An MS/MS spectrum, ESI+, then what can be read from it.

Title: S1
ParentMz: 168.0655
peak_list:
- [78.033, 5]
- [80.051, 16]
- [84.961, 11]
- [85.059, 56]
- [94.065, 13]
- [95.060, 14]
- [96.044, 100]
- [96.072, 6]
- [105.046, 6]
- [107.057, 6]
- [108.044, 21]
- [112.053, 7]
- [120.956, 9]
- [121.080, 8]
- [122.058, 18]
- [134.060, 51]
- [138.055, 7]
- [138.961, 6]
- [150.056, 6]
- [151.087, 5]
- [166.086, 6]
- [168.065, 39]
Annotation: Composition C8H10NO3+; not identified further. A better scan would help confirm this. RT = 0.3 min

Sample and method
Source: Ceratotherium simum simum
Mass spectrometer: maXis
Preparation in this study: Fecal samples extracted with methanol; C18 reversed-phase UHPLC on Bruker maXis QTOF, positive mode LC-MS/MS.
Material: feces
Method: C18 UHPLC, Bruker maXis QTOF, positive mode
Extract: methanol
Dataset: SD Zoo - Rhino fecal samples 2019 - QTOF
